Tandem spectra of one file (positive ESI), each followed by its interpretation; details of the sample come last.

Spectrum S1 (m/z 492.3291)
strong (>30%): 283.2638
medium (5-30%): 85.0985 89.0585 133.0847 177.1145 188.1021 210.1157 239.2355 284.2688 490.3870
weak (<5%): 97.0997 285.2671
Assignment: Tentative composition C28H46NO6+. A better scan would help confirm this. It comes off at 7.3 min.
Peak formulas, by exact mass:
- 239.2355 = C16H31O+
- 283.2638 = C18H35O2+

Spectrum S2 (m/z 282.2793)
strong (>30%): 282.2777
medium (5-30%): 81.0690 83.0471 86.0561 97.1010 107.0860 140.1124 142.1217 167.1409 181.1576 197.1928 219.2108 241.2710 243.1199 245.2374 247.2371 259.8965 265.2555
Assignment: C18H36NO+; most likely C18H35NO as [M+H]+. No structure assigned. It comes off at 7.2 min.

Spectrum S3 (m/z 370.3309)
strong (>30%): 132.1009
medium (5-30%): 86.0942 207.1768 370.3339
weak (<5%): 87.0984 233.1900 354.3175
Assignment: Composition C22H44NO3+; not identified further. A better scan would help confirm this. It comes off at 7.5 min.
Peak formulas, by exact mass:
- 132.1009 = C6H14NO2+
- 370.3339 = C22H44NO3+ precursor

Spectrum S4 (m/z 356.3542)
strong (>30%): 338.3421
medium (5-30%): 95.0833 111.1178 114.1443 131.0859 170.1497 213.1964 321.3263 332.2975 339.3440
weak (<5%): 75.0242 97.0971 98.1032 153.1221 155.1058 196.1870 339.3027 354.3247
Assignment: Tentative composition C22H46NO2+. It comes off at 7.1 min.
Peak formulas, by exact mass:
- 155.1058 = C9H15O2+
- 338.3421 = C22H44NO+

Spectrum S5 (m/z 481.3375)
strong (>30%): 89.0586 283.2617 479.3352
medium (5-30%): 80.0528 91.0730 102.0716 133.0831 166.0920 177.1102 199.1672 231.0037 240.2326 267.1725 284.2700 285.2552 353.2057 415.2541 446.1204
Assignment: Low-mass fragments fit 89.0586 C4H9O2+. Formula: undetermined. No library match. It comes off at 7.3 min.

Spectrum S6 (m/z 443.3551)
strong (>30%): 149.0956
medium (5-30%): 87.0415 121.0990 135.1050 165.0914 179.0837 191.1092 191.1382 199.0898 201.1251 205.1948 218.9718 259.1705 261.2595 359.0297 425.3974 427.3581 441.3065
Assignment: Composition C29H47O3+; not identified further. A better scan would help confirm this. It comes off at 7.4 min.
Peak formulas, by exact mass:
- 149.0956 = C10H13O+
- 165.0914 = C10H13O2+
- 205.1948 = C15H25+

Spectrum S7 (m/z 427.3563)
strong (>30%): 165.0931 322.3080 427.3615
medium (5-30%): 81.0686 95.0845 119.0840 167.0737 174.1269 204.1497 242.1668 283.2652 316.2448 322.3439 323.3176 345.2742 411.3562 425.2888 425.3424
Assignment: Low-mass fragments fit 174.1269 C12H16N+, 95.0845 C7H11+. Formula: undetermined. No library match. It comes off at 7.4 min.

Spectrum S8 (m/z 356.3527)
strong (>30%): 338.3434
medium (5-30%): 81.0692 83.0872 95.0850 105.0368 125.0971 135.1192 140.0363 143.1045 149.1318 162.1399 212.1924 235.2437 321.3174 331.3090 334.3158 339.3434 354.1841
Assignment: Tentative composition C22H46NO2+. A better scan would help confirm this. It comes off at 7.0 min.

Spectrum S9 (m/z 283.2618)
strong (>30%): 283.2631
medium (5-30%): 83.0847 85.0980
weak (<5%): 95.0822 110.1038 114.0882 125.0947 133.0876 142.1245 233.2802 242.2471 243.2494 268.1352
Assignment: Composition C18H35O2+; not identified further. A better scan would help confirm this. It comes off at 7.5 min.

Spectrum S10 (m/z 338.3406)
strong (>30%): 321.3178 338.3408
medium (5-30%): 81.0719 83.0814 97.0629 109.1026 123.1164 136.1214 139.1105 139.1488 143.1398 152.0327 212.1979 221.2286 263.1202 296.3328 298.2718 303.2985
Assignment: Tentative composition C22H44NO+. It comes off at 7.1 min.

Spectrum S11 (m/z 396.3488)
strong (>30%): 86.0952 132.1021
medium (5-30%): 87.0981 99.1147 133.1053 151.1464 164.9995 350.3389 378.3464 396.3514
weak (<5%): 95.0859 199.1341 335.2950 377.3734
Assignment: C24H46NO3+; most likely C24H45NO3 as [M+H]+. No structure assigned. Likely class: Carboxylic acids and derivatives. It comes off at 7.6 min.
Peak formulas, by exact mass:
- 86.0952 = C5H12N+
- 95.0859 = C7H11+
- 132.1021 = C6H14NO2+
- 335.2950 = C22H39O2+
- 350.3389 = C23H44NO+

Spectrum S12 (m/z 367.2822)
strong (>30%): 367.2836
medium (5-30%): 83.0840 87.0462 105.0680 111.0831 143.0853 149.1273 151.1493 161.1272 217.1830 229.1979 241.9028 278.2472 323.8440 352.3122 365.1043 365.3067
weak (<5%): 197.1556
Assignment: Tentative composition C20H40NaO4+. A better scan would help confirm this. It comes off at 7.6 min.

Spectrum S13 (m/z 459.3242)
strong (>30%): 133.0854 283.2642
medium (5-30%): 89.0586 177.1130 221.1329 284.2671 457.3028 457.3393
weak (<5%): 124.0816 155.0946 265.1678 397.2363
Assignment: Tentative composition C27H43N2O4+. A better scan would help confirm this. It comes off at 7.3 min.
Peak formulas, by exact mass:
- 221.1329 = C17H17+
- 283.2642 = C18H35O2+

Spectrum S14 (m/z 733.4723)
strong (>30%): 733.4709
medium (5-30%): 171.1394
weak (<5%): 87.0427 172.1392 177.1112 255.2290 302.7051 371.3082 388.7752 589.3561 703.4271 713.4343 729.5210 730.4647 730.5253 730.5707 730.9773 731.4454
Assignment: Tentative composition C36H70NaO13+. A better scan would help confirm this. It comes off at 7.0 min.

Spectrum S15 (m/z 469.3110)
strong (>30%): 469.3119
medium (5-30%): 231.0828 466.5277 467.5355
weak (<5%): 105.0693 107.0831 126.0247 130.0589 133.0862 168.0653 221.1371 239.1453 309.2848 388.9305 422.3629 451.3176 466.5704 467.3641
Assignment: Tentative composition C24H46NaO7+. Another ion of the same compound would help confirm this. It comes off at 7.4 min.

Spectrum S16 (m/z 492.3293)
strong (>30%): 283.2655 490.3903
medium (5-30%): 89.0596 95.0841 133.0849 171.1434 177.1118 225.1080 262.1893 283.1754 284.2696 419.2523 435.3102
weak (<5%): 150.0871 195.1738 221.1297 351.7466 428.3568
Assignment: Tentative composition C28H46NO6+. A better scan would help confirm this. It comes off at 7.3 min.

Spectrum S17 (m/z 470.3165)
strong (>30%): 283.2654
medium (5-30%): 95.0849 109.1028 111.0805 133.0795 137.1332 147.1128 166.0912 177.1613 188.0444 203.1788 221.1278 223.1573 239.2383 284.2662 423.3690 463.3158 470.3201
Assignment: Low-mass fragments fit 137.1332 C10H17+, 111.0805 C7H11O+, 95.0849 C7H11+. Formula: undetermined. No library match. It comes off at 7.3 min.

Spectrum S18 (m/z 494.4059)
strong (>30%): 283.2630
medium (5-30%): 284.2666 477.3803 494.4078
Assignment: Composition C26H56NO7+; not identified further. Some main peaks are unassigned, so the spectrum may be mixed. It comes off at 7.6 min.

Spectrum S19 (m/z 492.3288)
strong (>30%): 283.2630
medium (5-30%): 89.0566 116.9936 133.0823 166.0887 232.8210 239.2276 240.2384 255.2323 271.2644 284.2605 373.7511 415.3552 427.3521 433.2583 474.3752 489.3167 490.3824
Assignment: Tentative composition C28H46NO6+. A better scan would help confirm this. It comes off at 7.3 min.
Peak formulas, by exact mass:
- 255.2323 = C16H31O2+
- 283.2630 = C18H35O2+
- 433.2583 = C25H37O6+

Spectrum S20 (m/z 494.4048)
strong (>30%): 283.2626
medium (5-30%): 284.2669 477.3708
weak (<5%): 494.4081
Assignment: Composition C26H56NO7+; not identified further. Some main peaks are unassigned, so the spectrum may be mixed. It comes off at 7.5 min.

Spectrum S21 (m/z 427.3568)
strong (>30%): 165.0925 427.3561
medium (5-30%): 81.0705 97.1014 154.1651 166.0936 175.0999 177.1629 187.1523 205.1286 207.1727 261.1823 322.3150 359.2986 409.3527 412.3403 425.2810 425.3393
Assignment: Tentative composition C29H47O2+. It comes off at 7.4 min.

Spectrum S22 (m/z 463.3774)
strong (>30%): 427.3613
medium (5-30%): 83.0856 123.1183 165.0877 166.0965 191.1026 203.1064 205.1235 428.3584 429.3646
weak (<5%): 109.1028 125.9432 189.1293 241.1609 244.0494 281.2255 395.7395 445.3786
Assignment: Tentative composition C29H51O4+. It comes off at 7.4 min.

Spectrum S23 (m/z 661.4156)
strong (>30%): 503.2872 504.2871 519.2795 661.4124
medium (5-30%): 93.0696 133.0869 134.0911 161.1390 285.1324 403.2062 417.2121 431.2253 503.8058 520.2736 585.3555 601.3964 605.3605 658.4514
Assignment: Tentative composition C32H62NaO12+. A better scan would help confirm this. It comes off at 7.0 min.

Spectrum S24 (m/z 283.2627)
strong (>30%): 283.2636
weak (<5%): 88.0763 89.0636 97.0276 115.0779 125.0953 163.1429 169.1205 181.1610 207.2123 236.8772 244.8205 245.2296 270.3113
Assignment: Composition C18H35O2+; not identified further. A better scan would help confirm this. It comes off at 7.4 min.

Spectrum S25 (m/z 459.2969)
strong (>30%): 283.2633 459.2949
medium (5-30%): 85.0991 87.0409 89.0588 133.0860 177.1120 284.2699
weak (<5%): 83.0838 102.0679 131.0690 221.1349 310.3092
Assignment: Tentative composition C24H43O8+. A better scan would help confirm this. It comes off at 7.3 min.
Peak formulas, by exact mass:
- 89.0588 = C4H9O2+
- 131.0690 = C6H11O3+
- 133.0860 = C6H13O3+
- 177.1120 = C8H17O4+
- 283.2633 = C18H35O2+
- 459.2949 = C24H43O8+ precursor

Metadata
Organism: Homo sapiens
Acquired on: maXis
Study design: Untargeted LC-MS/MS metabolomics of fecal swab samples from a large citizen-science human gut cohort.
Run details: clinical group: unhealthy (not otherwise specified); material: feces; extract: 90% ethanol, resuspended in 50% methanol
Project: AmericanGut3K dataset
Keywords: Fecal
Repository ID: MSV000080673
